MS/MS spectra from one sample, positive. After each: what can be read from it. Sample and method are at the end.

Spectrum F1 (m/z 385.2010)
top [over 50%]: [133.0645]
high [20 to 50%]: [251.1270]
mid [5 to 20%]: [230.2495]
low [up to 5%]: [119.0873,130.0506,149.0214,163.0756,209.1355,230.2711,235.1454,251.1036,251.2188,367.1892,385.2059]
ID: Ion C23H29O5+, likely [M+H]+ of C23H28O5; structure open. tR 1.0 min.
Peak assignments: 133.0645 C9H9O+; 251.1270 C14H19O4+; 385.2059 precursor

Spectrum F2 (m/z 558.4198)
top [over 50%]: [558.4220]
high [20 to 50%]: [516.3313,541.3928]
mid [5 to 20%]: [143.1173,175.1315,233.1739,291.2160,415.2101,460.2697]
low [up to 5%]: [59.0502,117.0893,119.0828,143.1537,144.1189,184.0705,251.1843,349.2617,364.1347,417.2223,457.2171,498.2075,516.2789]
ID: Best ion formula, uncertain: C27H60NO10+. tR 0.6 min.

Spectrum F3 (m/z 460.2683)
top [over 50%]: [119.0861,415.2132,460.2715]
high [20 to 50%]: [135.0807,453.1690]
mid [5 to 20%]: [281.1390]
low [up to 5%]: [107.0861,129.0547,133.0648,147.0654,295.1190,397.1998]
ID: Best ion formula, uncertain: C26H38NO6+. tR 0.9 min.
Peak assignments: 119.0861 C9H11+; 135.0807 C9H11O+; 281.1390 C15H21O5+; 415.2132 C24H31O6+; 460.2715 precursor

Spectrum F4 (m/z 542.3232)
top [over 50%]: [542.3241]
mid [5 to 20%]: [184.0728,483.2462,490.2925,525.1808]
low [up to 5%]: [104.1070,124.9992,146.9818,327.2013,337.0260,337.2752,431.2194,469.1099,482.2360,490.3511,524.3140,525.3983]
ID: Best ion formula, uncertain: C28H49NO7P+. tR 1.1 min.
Peak assignments: 104.1070 C5H14NO+; 124.9992 C2H6O4P+; 184.0728 C5H15NO4P+; 337.2752 C21H37O3+; 431.2194 C21H36O7P+; 490.2925 C24H45NO7P+; 524.3140 C28H47NO6P+; 542.3241 precursor

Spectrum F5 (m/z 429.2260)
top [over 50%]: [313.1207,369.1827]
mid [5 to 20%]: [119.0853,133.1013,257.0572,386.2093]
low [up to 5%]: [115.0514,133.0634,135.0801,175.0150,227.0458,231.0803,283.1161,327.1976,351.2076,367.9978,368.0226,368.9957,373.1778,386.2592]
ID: Small ions: 133.1013 C10H13+. tR 0.8 min.

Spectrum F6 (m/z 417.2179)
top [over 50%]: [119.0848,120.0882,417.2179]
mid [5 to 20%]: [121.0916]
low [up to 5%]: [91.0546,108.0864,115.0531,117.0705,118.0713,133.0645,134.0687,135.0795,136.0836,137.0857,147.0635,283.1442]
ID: Formula candidates: C26H29N2O3+ (77% of fragment height). The first would be C26H28N2O3 as [M+H]+. Under C26H29N2O3+: peaks explained: 283.1442 C17H19N2O2+, 135.0795 C9H11O+, 119.0848 C9H11+. tR 0.6 min.

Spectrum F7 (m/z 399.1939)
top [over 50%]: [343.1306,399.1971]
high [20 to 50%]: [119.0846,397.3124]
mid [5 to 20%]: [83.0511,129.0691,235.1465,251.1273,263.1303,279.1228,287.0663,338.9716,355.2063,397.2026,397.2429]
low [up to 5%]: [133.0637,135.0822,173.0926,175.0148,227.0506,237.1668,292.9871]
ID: Formula candidates: C20H32O6P+ (63% of fragment height). Neutral losses: C4H8 to 343.1306. tR 1.0 min.

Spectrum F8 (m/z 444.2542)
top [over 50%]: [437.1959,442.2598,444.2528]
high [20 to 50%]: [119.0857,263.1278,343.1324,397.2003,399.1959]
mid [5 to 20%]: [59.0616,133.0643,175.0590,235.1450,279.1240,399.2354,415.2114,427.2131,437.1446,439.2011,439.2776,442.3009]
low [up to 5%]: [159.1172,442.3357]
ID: Neutral losses: C2H7N to 399.1959. Small ions: 119.0857 C9H11+, 59.0616 C2H7N2+. tR 1.0 min.

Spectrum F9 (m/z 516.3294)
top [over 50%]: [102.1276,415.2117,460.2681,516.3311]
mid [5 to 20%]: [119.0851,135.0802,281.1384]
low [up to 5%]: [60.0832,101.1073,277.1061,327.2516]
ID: Formula candidates: C25H46N3O8+ (97% of fragment height). Neutral losses: C4H8 to 460.2681. Small ions: 102.1276 C6H16N+. tR 0.6 min.

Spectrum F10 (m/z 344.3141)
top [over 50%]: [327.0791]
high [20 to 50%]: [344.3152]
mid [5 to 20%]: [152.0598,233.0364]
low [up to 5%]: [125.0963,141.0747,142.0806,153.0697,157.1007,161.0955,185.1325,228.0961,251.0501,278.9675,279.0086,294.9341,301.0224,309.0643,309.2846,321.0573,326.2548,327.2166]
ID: Best ion formula, uncertain: C20H42NO3+. This scan alone may not settle the call. Some main peaks are unassigned, so the spectrum may be mixed. tR 1.1 min.

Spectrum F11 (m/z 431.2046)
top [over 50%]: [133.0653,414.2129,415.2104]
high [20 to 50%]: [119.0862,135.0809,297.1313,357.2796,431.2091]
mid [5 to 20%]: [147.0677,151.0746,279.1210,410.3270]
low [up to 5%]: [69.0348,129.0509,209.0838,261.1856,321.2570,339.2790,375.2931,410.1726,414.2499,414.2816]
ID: Ion C24H31O7+, likely [M+H]+ of C24H30O7; structure open. This scan alone may not settle the call. tR 0.6 min.
Peak assignments: 119.0862 C9H11+; 133.0653 C9H9O+; 135.0809 C9H11O+; 151.0746 C9H11O2+; 279.1210 C15H19O5+; 297.1313 C15H21O6+; 431.2091 precursor

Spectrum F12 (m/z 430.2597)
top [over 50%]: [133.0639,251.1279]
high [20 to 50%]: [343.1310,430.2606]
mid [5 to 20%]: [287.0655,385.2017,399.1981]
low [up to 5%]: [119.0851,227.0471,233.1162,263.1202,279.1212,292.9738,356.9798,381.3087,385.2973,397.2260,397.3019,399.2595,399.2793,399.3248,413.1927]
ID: Formula candidates: C25H36NO5+ (50% of fragment height). Neutral losses: C2H7N to 385.2017. tR 1.0 min.

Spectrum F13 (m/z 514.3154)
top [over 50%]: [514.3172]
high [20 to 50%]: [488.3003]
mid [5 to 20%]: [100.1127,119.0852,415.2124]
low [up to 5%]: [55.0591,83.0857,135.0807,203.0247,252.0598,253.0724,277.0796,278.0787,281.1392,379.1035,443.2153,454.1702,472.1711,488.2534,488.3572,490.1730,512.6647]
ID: Formula candidates: C23H49NO9P+ (72% of fragment height). Small ions: 100.1127 C6H14N+, 83.0857 C6H11+. tR 0.6 min.

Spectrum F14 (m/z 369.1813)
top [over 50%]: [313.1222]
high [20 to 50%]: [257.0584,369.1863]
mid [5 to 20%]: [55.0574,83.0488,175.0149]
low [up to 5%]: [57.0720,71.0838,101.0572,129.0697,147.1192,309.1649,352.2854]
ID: Best ion formula, uncertain: C21H25N2O4+. This scan alone may not settle the call. Some main peaks are unassigned, so the spectrum may be mixed. tR 0.8 min.

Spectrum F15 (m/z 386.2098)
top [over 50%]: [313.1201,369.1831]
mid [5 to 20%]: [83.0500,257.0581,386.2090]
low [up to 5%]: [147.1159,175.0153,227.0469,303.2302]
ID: Best ion formula, uncertain: C19H33NO5P+. tR 0.8 min.
Peak assignments: 83.0500 C5H7O+; 175.0153 C6H8O4P+; 257.0581 C11H14O5P+; 313.1201 C15H22O5P+; 369.1831 C19H30O5P+; 386.2090 precursor

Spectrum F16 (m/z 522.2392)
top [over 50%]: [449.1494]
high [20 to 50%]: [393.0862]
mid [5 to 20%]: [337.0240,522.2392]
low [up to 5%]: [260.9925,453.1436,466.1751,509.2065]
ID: Formula candidates: C23H40NO10S+ (90% of fragment height). tR 0.9 min.

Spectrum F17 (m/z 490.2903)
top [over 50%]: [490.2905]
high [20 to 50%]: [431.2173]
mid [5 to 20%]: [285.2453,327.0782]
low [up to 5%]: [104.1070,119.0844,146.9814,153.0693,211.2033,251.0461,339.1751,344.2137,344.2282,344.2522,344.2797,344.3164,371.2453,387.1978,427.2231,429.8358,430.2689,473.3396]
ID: Probably LPC 14:0, C22H46NO7P, as [M+Na]+. tR 1.1 min.
Peak assignments: 104.1070 C5H14NO+; 146.9814 C2H5NaO4P+; 344.3164 C20H42NO3+; 431.2173 C19H37NaO7P+; 490.2905 precursor

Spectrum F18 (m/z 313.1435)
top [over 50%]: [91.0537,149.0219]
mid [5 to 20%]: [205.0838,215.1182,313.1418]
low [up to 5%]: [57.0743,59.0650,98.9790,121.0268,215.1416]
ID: Ion formula C19H21O4+; adduct and structure open. This scan alone may not settle the call. tR 1.0 min.

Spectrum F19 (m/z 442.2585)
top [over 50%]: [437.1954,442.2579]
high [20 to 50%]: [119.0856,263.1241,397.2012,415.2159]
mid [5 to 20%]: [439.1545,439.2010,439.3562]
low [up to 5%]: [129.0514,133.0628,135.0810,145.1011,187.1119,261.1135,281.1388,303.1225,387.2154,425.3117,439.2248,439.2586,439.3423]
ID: Neutral losses: C2H7N to 397.2012. Small ions: 119.0856 C9H11+. tR 1.0 min.

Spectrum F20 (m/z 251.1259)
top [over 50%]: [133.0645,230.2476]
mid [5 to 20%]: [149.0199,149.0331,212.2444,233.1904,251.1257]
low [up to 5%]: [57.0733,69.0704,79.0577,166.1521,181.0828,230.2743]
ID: Best ion formula, uncertain: C14H19O4+. This scan alone may not settle the call. tR 1.0 min.

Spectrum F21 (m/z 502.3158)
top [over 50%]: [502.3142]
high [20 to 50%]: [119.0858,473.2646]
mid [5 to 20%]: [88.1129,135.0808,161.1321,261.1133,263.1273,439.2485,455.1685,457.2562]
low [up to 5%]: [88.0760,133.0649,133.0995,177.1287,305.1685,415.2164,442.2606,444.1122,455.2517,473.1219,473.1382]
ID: Neutral losses: C2H7N to 457.2562. Small ions: 119.0858 C9H11+, 88.1129 C5H14N+, 88.0760 C4H10NO+. tR 1.0 min.

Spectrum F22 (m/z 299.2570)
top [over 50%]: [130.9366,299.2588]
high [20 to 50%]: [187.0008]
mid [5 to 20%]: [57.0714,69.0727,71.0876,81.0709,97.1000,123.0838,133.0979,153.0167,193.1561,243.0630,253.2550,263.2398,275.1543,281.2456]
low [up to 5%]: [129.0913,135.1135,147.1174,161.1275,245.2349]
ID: Ion formula C18H35O3+; adduct and structure open. This scan alone may not settle the call. tR 1.0 min.

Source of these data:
Organism or sample type: Mus musculus
Preparation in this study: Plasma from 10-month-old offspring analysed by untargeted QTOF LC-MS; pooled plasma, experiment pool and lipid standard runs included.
This injection: time: 10 months; material: plasma; treatment: maternal Mediterranean high-fat diet, no BPA
Title: Metabolomics Workbench ST000670 - GNPS - Exposure to high fat diets and bisphenol
Keywords: Metabolomics Workbench, ST000670, MS analysis
